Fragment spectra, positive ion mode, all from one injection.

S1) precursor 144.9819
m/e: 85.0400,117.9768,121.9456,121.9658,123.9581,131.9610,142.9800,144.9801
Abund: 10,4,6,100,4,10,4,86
Reads as inorganic or metal-containing ion. Confidence 0.80. It comes off at 12.8 min.

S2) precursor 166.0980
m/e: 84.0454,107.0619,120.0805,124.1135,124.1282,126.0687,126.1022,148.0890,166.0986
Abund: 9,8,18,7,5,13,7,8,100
Best ion formula, uncertain: C8H12N3O+. A better scan would help confirm this. It comes off at 12.9 min.

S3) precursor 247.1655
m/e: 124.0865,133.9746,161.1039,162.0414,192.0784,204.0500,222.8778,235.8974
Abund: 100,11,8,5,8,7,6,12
Best ion formula, uncertain: C12H19N6+. A better scan would help confirm this. Confidence 0.84. It comes off at 12.6 min.
Assigned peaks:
124.0865 C6H10N3+

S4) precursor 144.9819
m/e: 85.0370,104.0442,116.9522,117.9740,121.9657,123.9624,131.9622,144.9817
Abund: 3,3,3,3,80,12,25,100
Reads as inorganic or metal-containing ion. Confidence 0.80. It comes off at 12.8 min.

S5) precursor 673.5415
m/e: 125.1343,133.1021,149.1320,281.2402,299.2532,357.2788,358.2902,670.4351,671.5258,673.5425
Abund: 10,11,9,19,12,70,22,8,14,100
Best ion formula, uncertain: C42H73O6+. Confidence 0.57. It comes off at 12.1 min.
Assigned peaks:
133.1021 C10H13+
149.1320 C11H17+
357.2788 C24H37O2+
673.5425 C42H73O6+ precursor

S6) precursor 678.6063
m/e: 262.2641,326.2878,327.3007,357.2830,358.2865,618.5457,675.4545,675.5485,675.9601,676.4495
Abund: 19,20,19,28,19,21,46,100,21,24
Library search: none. No formula scored well. It comes off at 12.5 min.

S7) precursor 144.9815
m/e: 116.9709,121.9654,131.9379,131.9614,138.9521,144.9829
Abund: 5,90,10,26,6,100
Reads as inorganic or metal-containing ion. Confidence 0.80. It comes off at 12.9 min.

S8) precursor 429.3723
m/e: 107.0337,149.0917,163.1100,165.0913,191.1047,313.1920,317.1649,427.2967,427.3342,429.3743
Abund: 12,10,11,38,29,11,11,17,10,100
Best ion formula, uncertain: C29H49O2+. It comes off at 12.8 min.

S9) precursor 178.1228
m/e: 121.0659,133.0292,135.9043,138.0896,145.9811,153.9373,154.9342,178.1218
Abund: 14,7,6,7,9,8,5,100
Best ion formula, uncertain: C11H16NO+. A better scan would help confirm this. It comes off at 12.0 min.

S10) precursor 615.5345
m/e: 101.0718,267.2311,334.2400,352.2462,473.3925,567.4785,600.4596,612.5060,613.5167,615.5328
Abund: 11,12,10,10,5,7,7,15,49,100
Best ion formula, uncertain: C40H71O4+. It comes off at 12.5 min.

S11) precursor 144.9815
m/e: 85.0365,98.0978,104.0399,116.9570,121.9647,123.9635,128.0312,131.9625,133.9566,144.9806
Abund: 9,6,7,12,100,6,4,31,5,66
Reads as inorganic or metal-containing ion. Confidence 0.80. It comes off at 12.2 min.

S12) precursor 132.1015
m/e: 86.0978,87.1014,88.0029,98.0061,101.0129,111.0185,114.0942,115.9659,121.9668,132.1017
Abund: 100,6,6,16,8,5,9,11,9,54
Composition C6H14NO2+; not identified further. A better scan would help confirm this. It comes off at 12.2 min.

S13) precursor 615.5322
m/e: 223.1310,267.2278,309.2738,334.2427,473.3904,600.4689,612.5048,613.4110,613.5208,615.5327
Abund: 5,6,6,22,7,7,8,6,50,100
Best ion formula, uncertain: C40H71O4+. A better scan would help confirm this. It comes off at 12.6 min.

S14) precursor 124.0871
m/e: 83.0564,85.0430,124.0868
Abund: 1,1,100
Composition C6H10N3+; not identified further. A better scan would help confirm this. It comes off at 12.5 min.

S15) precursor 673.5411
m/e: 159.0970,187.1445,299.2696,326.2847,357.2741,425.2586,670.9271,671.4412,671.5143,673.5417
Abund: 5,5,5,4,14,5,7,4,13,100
Composition C42H73O6+; not identified further. A better scan would help confirm this. It comes off at 12.0 min.

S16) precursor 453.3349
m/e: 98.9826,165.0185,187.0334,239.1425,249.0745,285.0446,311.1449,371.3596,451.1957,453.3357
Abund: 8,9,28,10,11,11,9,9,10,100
Best ion formula, uncertain: C30H45O3+. A better scan would help confirm this. It comes off at 12.9 min.

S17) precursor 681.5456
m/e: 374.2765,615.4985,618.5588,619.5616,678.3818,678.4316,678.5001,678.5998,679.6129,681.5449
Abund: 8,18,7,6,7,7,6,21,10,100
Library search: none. No formula scored well. It comes off at 12.7 min.

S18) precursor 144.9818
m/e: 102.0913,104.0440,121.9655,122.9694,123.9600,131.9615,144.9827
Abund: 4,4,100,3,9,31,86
Reads as inorganic or metal-containing ion. Confidence 0.80. It comes off at 12.3 min.

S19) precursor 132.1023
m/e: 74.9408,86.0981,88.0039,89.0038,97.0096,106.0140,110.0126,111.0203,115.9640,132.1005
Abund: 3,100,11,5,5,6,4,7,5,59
Best ion formula, uncertain: C6H14NO2+. A better scan would help confirm this. It comes off at 12.3 min.

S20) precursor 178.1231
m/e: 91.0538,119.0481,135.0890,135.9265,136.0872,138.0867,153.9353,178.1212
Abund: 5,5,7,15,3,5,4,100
Composition C11H16NO+; not identified further. A better scan would help confirm this. It comes off at 12.5 min.

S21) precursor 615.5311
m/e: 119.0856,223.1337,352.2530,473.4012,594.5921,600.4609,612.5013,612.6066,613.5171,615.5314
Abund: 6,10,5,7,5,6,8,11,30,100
Best ion formula, uncertain: C38H72NaO4+. It comes off at 12.8 min.

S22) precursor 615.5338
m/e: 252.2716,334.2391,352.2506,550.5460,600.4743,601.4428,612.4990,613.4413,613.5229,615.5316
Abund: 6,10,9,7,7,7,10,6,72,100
Best ion formula, uncertain: C40H71O4+. A better scan would help confirm this. It comes off at 12.6 min.

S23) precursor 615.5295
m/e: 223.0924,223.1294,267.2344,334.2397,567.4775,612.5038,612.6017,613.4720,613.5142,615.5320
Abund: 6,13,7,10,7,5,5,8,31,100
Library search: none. Tentative formulas, best first: C35H71N2O6+, score 0.16. It comes off at 12.8 min.

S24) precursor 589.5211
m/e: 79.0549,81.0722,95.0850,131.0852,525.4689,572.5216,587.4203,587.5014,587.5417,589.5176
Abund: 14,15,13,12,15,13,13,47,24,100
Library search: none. No formula scored well. Fragments with one fitting formula: 131.0852 C10H11+, 95.0850 C7H11+, 79.0549 C6H7+. It comes off at 12.4 min.

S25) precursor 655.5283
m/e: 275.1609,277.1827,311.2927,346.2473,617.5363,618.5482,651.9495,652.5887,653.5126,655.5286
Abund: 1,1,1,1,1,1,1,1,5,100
Best ion formula, uncertain: C42H71O5+. This ion alone may not settle the call. It comes off at 12.1 min.

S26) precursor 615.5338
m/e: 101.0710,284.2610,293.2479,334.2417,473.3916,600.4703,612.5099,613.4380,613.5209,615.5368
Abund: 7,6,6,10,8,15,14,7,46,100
Best ion formula, uncertain: C40H71O4+. It comes off at 12.5 min.

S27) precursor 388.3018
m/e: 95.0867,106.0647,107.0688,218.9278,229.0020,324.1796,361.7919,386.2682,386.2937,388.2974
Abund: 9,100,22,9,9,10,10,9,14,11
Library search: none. No formula scored well. Fragments with one fitting formula: 106.0647 C7H8N+. It comes off at 12.8 min.

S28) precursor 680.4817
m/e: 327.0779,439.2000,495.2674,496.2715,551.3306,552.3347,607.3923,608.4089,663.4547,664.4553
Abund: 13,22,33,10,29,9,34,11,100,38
Likely Tris(2,4-di-tert-butylphenyl)phosphate, CC(C)(C)c1ccc(OP(=O)(Oc2ccc(C(C)(C)C)cc2C(C)(C)C)Oc2ccc(C(C)(C)C)cc2C(C)(C)C)c(C(C)(C)C)c1 (C42H63O4P, [M+NH4]+). Class: Organic phosphoric acids and derivatives. Confidence 0.76. It comes off at 11.8 min.
Assigned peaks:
327.0779 C18H16O4P+
495.2674 C30H40O4P+
551.3306 C34H48O4P+
607.3923 C38H56O4P+ (C4H11N lost)
663.4547 C42H64O4P+ (NH3 lost)
Chance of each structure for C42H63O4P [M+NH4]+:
76% Tris(2,4-di-tert-butylphenyl)phosphate, CC(C)(C)c1ccc(OP(=O)(Oc2ccc(C(C)(C)C)cc2C(C)(C)C)Oc2ccc(C(C)(C)C)cc2C(C)(C)C)c(C(C)(C)C)c1
24% not listed

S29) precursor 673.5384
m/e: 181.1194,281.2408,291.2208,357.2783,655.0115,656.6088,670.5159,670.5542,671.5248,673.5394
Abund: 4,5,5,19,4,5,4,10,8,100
Composition C42H73O6+; not identified further. A better scan would help confirm this. It comes off at 12.2 min.

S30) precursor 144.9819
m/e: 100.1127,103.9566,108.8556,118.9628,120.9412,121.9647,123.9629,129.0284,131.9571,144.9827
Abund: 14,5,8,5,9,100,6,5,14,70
Reads as inorganic or metal-containing ion. Confidence 0.80. It comes off at 12.3 min.

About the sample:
Source: Mus musculus
Instrument: maXis
Preparation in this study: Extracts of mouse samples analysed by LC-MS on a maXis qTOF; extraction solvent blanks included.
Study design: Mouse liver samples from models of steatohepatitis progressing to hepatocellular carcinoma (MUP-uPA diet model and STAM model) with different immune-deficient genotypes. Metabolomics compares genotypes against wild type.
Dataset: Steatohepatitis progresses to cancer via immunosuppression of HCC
